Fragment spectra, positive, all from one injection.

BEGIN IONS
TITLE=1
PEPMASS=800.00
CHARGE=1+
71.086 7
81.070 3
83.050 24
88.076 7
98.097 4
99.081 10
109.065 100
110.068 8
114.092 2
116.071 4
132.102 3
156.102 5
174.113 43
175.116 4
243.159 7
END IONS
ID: Small ions: 174.113 C8H16NO3+, 109.065 C7H9O+, 99.081 C6H11O+, 88.076 C4H10NO+, 83.050 C5H7O+, 71.086 C5H11+. Retention 6.9 min.

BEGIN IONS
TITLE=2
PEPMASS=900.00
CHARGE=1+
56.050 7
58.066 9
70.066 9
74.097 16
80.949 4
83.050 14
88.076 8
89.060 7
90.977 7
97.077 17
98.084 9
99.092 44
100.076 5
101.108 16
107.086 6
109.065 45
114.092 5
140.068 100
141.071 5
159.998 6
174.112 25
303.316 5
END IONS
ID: Small ions: 109.065 C7H9O+, 107.086 C8H11+, 101.108 C5H13N2+, 99.092 C5H11N2+, 97.077 C5H9N2+, 89.060 C4H9O2+, 83.050 C5H7O+, 70.066 C4H8N+. Retention 6.9 min.

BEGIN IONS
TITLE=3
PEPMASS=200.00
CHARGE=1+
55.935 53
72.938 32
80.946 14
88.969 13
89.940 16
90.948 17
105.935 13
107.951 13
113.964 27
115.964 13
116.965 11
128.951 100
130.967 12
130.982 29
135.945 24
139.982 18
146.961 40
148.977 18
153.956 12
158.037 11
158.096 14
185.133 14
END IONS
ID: Likely inorganic or metal-containing ion. Retention 6.9 min.

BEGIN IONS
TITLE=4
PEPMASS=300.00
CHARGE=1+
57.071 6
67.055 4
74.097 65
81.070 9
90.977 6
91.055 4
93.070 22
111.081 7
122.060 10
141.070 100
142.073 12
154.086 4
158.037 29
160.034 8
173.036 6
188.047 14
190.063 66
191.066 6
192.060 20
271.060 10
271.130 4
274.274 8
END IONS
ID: Small ions: 93.070 C7H9+, 81.070 C6H9+, 74.097 C4H12N+. Retention 6.9 min.

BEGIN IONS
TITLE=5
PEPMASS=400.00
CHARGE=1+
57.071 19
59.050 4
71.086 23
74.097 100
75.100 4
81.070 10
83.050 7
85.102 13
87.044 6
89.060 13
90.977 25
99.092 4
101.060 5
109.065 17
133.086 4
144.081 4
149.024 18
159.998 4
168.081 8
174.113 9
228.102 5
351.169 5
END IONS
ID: Small ions: 174.113 C8H16NO3+, 109.065 C7H9O+, 89.060 C4H9O2+, 85.102 C6H13+, 83.050 C5H7O+, 81.070 C6H9+, 74.097 C4H12N+, 71.086 C5H11+. Retention 6.9 min.

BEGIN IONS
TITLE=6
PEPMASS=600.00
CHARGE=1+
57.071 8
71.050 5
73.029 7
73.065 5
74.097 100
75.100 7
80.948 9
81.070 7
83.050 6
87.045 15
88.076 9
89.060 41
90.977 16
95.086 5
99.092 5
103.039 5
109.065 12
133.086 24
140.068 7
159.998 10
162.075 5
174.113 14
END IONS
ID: Small ions: 174.113 C8H16NO3+, 133.086 C6H13O3+, 109.065 C7H9O+, 89.060 C4H9O2+, 88.076 C4H10NO+, 87.045 C4H7O2+, 74.097 C4H12N+, 73.029 C3H5O2+. Possible markers: 133.086 (polyethylene glycol unit), 89.060 (polyethylene glycol unit). Retention 6.9 min.

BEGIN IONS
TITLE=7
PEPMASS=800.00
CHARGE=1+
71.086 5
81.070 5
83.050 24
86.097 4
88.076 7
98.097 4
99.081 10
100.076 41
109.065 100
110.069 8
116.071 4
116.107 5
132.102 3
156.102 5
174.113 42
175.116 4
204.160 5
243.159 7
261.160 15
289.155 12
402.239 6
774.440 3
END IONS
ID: Small ions: 174.113 C8H16NO3+, 116.107 C6H14NO+, 109.065 C7H9O+, 100.076 C5H10NO+, 99.081 C6H11O+, 88.076 C4H10NO+, 83.050 C5H7O+, 71.086 C5H11+. Retention 6.9 min.

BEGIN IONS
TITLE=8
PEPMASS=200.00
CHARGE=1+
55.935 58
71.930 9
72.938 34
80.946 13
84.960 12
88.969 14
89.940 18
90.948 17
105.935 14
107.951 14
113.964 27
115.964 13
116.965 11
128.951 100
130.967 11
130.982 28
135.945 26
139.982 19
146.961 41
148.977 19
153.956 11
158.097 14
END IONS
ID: Likely inorganic or metal-containing ion. Retention 7.0 min.

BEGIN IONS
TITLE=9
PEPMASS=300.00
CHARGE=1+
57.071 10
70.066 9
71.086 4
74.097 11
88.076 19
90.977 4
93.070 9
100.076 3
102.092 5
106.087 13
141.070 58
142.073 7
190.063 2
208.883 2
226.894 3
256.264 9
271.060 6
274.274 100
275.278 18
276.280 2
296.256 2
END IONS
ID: Small ions: 93.070 C7H9+, 88.076 C4H10NO+, 74.097 C4H12N+. Retention 7.0 min.

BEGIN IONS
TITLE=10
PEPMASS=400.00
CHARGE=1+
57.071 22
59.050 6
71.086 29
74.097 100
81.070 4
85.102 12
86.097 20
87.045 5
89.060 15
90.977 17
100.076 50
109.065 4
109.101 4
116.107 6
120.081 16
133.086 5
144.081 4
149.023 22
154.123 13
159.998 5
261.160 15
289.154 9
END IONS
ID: Small ions: 154.123 C9H16NO+, 120.081 C8H10N+, 100.076 C5H10NO+, 89.060 C4H9O2+, 86.097 C5H12N+, 85.102 C6H13+, 74.097 C4H12N+, 71.086 C5H11+. Possible markers: 120.081 (phenylalanine immonium), 89.060 (polyethylene glycol unit), 86.097 (leucine or isoleucine immonium). Retention 7.0 min.

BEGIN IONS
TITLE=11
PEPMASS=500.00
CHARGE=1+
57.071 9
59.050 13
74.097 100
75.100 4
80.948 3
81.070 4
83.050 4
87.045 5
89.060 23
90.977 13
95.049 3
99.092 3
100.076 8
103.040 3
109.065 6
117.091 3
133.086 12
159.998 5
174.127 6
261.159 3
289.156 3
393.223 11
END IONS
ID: Small ions: 174.127 C12H16N+, 133.086 C6H13O3+, 109.065 C7H9O+, 100.076 C5H10NO+, 89.060 C4H9O2+, 87.045 C4H7O2+, 74.097 C4H12N+. Possible markers: 89.060 (polyethylene glycol unit). Retention 7.0 min.

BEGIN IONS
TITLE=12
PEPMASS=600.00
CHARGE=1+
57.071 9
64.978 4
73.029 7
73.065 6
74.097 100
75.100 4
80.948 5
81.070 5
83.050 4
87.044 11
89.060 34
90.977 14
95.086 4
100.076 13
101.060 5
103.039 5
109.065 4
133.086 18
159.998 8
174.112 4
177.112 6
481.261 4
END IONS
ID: Small ions: 133.086 C6H13O3+, 100.076 C5H10NO+, 89.060 C4H9O2+, 87.044 C4H7O2+, 74.097 C4H12N+, 73.065 C4H9O+, 73.029 C3H5O2+. Possible markers: 133.086 (polyethylene glycol unit), 89.060 (polyethylene glycol unit). Retention 7.0 min.

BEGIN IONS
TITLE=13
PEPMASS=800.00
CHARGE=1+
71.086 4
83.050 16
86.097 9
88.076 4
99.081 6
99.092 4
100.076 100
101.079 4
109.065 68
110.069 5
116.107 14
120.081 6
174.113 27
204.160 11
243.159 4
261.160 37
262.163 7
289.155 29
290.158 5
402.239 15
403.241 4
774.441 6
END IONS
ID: Small ions: 174.113 C8H16NO3+, 120.081 C8H10N+, 116.107 C6H14NO+, 109.065 C7H9O+, 100.076 C5H10NO+, 99.081 C6H11O+, 86.097 C5H12N+, 83.050 C5H7O+. Retention 7.0 min.

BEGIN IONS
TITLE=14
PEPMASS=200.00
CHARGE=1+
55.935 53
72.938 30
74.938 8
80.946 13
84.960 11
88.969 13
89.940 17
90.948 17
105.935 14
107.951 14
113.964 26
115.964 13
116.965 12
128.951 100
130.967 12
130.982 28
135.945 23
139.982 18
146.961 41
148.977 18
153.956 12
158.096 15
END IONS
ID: Likely inorganic or metal-containing ion. Retention 7.0 min.

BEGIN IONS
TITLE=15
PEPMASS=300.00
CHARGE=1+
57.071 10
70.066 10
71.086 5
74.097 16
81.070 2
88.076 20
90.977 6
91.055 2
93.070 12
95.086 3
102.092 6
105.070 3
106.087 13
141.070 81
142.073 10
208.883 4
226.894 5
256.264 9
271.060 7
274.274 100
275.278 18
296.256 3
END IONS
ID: Small ions: 93.070 C7H9+, 88.076 C4H10NO+, 74.097 C4H12N+. Retention 7.0 min.

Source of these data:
Instrument: Q Exactive HF
Preparation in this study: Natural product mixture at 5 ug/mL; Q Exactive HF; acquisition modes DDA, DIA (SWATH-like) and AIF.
Dose: 5 ug/mL
Run type: standard
Method: data-independent acquisition (DIA/SWATH), Q Exactive HF
Material: mixture of natural product standards
Study: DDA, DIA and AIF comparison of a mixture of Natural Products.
Tags: DDA MS/MS, DIA, AIF, Natural Products
